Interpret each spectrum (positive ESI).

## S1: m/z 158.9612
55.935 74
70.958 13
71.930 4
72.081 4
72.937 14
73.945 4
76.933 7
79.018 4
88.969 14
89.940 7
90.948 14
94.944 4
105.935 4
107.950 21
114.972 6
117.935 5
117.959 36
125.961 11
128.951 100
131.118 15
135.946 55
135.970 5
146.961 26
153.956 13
Likely inorganic or metal-containing ion. Confidence 0.80. Retention time: 186 s.

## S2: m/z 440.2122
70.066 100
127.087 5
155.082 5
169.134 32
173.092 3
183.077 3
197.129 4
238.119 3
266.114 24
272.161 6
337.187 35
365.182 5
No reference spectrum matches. Formula: undetermined. Small ions: 169.134 C9H17N2O+, 155.082 C7H11N2O2+, 70.066 C4H8N+. Often a marker: 70.066 (proline immonium); isomers are possible. Retention time: 176 s.

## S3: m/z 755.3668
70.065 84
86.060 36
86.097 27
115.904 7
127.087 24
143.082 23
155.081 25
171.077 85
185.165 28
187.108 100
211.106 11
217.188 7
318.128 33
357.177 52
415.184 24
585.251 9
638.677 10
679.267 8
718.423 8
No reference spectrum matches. Candidate ion formulas, none certain: C30H55N6O16+ (score 0.10, explains 86%). Small ions: 171.077 C7H11N2O3+, 155.081 C7H11N2O2+, 143.082 C6H11N2O2+, 127.087 C6H11N2O+, 86.097 C5H12N+, 86.060 C4H8NO+, 70.065 C4H8N+. Often a marker: 86.097 (leucine or isoleucine immonium), 70.065 (proline immonium); isomers are possible. Retention time: 185 s.

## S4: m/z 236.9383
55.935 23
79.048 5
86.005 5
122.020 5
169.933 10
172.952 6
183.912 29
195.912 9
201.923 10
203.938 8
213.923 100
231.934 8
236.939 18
Likely inorganic or metal-containing ion. Confidence 0.80. Retention time: 165 s.

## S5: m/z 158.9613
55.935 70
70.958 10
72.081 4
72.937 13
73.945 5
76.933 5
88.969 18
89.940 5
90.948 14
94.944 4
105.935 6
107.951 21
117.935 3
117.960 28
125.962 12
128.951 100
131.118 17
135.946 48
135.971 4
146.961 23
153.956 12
Likely inorganic or metal-containing ion. Confidence 0.80. Retention time: 116 s.

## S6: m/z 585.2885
70.065 55 C4H8N+
86.060 24 C4H8NO+
127.087 9 C6H11N2O+
141.065 5 C6H9N2O2+
143.082 13 C6H11N2O2+
155.082 11 C7H11N2O2+
171.077 19 C7H11N2O3+
183.149 6 C10H19N2O+
229.155 100 C11H21N2O3+
286.175 7
370.021 5
399.224 64 C18H31N4O6+ (C7H10N2O4 lost)
504.053 6
Likely formula C25H40N6O10 ([M+H]+, ion C25H41N6O10+). Confidence 0.73. Retention time: 173 s.

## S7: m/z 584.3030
50.065 6
54.938 6
70.066 70 C4H8N+
71.917 7
86.060 28 C4H8NO+
86.096 9 C5H12N+
127.087 8 C6H11N2O+
141.103 22 C7H13N2O+
143.082 18 C6H11N2O2+
143.118 14 C7H15N2O+
155.081 15 C7H11N2O2+
169.097 33 C8H13N2O2+
171.077 35 C7H11N2O3+
226.119 8 C10H16N3O3+
244.129 100 C10H18N3O4+
268.129 8 C12H18N3O4+
301.151 12
339.168 17 C15H23N4O5+
359.259 7
414.199 93 C17H28N5O7+ (C8H14N2O2 lost)
Tentative composition C25H42N7O9+. Confidence 0.64. Retention time: 132 s.

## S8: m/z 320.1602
70.065 70 C4H8N+
120.081 6 C8H10N+
127.087 100 C6H11N2O+ (C10H11NO3 lost)
155.082 56 C7H11N2O2+ (C9H11NO2 lost)
166.086 5 C9H12NO2+ (C7H10N2O2 lost)
263.139 14 C14H19N2O3+ (C2H3NO lost)
320.162 9 precursor
[M+H]+ of C16H21N3O4; a weak lead is Gly-Phe-Pro, NCC(=O)NC(Cc1ccccc1)C(=O)N1CCCC1C(=O)O or something close to it. Confidence 0.51. Retention time: 175 s.
Possible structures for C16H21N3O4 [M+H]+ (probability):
- Gly-Phe-Pro, NCC(=O)NC(Cc1ccccc1)C(=O)N1CCCC1C(=O)O (0.34)
- Gly-Pro-Phe, NCC(=O)N1CCCC1C(=O)NC(Cc1ccccc1)C(=O)O (0.15)
- other (0.51)

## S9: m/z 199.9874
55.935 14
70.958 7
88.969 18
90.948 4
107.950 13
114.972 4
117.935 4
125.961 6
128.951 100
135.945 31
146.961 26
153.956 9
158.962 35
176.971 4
Likely inorganic or metal-containing ion. Confidence 0.80. Retention time: 123 s.

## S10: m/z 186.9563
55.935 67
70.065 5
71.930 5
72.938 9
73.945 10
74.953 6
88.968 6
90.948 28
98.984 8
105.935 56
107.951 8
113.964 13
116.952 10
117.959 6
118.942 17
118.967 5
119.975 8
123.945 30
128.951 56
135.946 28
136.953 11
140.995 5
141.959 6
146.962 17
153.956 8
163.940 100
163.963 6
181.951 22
Likely inorganic or metal-containing ion. Confidence 0.80. Retention time: 161 s.

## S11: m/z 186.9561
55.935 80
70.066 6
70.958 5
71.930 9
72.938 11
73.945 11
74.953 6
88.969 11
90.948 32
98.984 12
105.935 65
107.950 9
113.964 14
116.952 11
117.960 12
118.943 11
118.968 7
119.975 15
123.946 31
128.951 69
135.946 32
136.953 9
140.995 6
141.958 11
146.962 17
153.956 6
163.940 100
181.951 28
Likely inorganic or metal-containing ion. Confidence 0.80. Retention time: 140 s.

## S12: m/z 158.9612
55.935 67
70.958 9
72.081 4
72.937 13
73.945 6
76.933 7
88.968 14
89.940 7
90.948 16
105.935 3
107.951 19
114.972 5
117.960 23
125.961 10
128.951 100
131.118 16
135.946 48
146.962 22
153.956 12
Likely inorganic or metal-containing ion. Confidence 0.80. Retention time: 158 s.

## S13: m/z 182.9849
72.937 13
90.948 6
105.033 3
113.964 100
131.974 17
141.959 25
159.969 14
Likely inorganic or metal-containing ion. Confidence 0.80. Retention time: 164 s.

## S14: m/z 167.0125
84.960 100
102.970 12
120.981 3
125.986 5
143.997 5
Reads as calcium adduct ion (CaC5H7N2O2+). Confidence 0.89. Retention time: 162 s.

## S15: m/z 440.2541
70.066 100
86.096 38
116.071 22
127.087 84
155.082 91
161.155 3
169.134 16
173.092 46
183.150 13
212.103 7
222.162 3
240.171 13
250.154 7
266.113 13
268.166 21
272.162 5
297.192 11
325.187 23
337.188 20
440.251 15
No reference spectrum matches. Candidate ion formulas, none certain: C25H34N3O4+ (score 0.85, explains 81%). Top candidate: [M+H]+ of C25H33N3O4. Under C25H34N3O4+: main product ions: 272.162 C12H22N3O4+, 268.166 C13H22N3O3+, 266.113 C12H16N3O4+, 250.154 C13H20N3O2+, 240.171 C12H22N3O2+, 212.103 C9H14N3O3+, 183.150 C10H19N2O+, 173.092 C7H13N2O3+, 169.134 C9H17N2O+, 155.082 C7H11N2O2+, 127.087 C6H11N2O+, 116.071 C5H10NO2+, 86.096 C5H12N+, 70.066 C4H8N+. Retention time: 166 s.

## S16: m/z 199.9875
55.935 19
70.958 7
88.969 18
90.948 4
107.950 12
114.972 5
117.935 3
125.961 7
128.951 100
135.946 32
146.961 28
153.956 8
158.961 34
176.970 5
Likely inorganic or metal-containing ion. Confidence 0.80. Retention time: 155 s.

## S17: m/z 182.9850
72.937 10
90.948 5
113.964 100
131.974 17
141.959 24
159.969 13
Likely inorganic or metal-containing ion. Confidence 0.80. Retention time: 142 s.

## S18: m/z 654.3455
70.065 100 C4H8N+
86.096 4
127.087 28 C6H11N2O+
132.066 13 C5H10NO3+
155.082 31 C7H11N2O2+
183.149 38 C10H19N2O+
211.144 4 C11H19N2O2+
229.118 84 C10H17N2O4+
238.119 4 C11H16N3O3+
240.171 3
256.130 9
286.140 14 C12H20N3O5+
341.220 6 C16H29N4O4+
369.212 4 C16H33O9+
408.225 4 C19H30N5O5+
426.235 4
Likely formula C29H47N7O10 ([M+H]+, ion C29H48N7O10+). Class: Polypeptides. Confidence 0.80. Retention time: 186 s.

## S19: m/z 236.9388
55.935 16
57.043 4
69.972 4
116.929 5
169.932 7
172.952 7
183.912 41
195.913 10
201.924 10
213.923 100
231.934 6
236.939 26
Likely inorganic or metal-containing ion. Confidence 0.80. Retention time: 133 s.

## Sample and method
Organism: Paenibacillus peoriae
Acquired on: Q Exactive
Time: 8 days
Treatment: inoculated with Paenibacillus
Extract: methanol-water 4:1
Method: C18 positive mode Q Exactive
Material: spent coffee grounds
Project: Paenibacillus in spent coffee grounds
